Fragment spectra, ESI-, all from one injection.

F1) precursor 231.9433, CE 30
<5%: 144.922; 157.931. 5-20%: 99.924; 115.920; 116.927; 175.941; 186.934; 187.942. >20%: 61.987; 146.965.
Reads as inorganic or metal-containing ion. (p = 0.80) The spectrum may be mixed. RT = 14.7 min

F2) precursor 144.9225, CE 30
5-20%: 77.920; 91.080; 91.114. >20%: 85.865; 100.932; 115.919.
Reads as inorganic or metal-containing ion. (p = 0.80). RT = 14.7 min

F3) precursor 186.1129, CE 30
<5%: 87.956; 97.064; 100.933; 115.920; 139.872; 142.123 [C8H16NO- loss of CO2]; 168.102. >20%: 125.096 [C8H13O- loss of CH3NO2]; 186.113 [C9H16NO3- precursor].
Tentatively 9-amino-9-oxononanoic acid, NC(=O)CCCCCCCC(=O)O (C9H17NO3, [M-H]-). Class: Fatty Acyls. (p = 0.50). RT = 14.7 min.
Structure candidates for C9H17NO3 [M-H]-, most likely first: 50% 9-amino-9-oxononanoic acid, NC(=O)CCCCCCCC(=O)O; 4% 8-amino-2-methyl-8-oxooctanoic acid, CC(CCCCCC(N)=O)C(=O)O; 46% other

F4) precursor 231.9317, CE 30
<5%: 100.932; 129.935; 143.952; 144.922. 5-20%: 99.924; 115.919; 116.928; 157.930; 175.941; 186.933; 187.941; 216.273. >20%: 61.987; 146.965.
Reads as inorganic or metal-containing ion. (p = 0.80). RT = 14.7 min

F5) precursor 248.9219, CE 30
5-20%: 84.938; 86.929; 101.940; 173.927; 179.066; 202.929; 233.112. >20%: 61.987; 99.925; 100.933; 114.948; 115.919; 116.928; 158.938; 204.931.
Reads as inorganic or metal-containing ion. (p = 0.80). RT = 14.7 min

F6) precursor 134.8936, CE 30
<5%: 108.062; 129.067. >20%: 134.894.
Reads as inorganic or metal-containing ion. A better scan would help confirm this. (p = 0.73). RT = 14.7 min

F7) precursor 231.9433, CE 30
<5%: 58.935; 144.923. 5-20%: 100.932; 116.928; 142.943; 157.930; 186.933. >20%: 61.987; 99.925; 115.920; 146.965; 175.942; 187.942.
Reads as inorganic or metal-containing ion. (p = 0.80) The spectrum may be mixed. RT = 14.7 min

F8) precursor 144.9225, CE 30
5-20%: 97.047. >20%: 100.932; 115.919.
Reads as inorganic or metal-containing ion. A better scan would help confirm this. (p = 0.77). RT = 14.7 min

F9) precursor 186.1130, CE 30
<5%: 142.123. 5-20%: 115.920. >20%: 125.096 [C8H13O- loss of CH3NO2]; 186.113 [C9H16NO3- precursor].
Tentatively 9-amino-9-oxononanoic acid, NC(=O)CCCCCCCC(=O)O (C9H17NO3, [M-H]-). Class: Fatty Acyls. (p = 0.50). RT = 14.8 min.
Structure candidates for C9H17NO3 [M-H]-, most likely first: 50% 9-amino-9-oxononanoic acid, NC(=O)CCCCCCCC(=O)O; 4% 8-amino-2-methyl-8-oxooctanoic acid, CC(CCCCCC(N)=O)C(=O)O; 46% other

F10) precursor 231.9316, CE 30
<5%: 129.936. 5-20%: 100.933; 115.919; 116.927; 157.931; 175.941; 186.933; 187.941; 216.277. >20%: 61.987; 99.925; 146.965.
Reads as inorganic or metal-containing ion. (p = 0.80). RT = 14.8 min

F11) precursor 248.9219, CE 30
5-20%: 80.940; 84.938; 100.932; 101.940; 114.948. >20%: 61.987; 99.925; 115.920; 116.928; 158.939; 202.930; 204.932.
Reads as inorganic or metal-containing ion. (p = 0.80). RT = 14.8 min

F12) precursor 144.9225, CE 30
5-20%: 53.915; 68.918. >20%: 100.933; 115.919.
Reads as inorganic or metal-containing ion. (p = 0.65). RT = 14.8 min

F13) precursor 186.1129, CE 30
<5%: 139.871; 157.883. 5-20%: 115.920. >20%: 125.096 [C8H13O- loss of CH3NO2]; 186.113 [C9H16NO3- precursor].
Tentatively 9-amino-9-oxononanoic acid, NC(=O)CCCCCCCC(=O)O (C9H17NO3, [M-H]-). Class: Fatty Acyls. (p = 0.50). RT = 14.8 min.
Structure candidates for C9H17NO3 [M-H]-, most likely first: 50% 9-amino-9-oxononanoic acid, NC(=O)CCCCCCCC(=O)O; 4% 8-amino-2-methyl-8-oxooctanoic acid, CC(CCCCCC(N)=O)C(=O)O; 46% other

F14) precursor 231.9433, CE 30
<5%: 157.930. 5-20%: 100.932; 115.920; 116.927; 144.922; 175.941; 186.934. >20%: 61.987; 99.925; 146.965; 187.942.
Reads as inorganic or metal-containing ion. (p = 0.80) The spectrum may be mixed. RT = 14.8 min

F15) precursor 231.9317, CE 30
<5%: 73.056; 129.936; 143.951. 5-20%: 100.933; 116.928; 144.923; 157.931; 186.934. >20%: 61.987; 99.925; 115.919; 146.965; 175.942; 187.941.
Reads as inorganic or metal-containing ion. (p = 0.80). RT = 14.8 min

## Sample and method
Organism: Arabidopsis thaliana
MS platform: Thermo Q Exactive HF hybrid Orbitrap
Preparation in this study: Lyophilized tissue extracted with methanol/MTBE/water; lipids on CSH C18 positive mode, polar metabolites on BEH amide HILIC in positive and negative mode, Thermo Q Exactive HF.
Method: HILIC amide, negative mode
Material: plant tissue
Data set: Arabidopsis Nit1 knockout metabolomics
Accession: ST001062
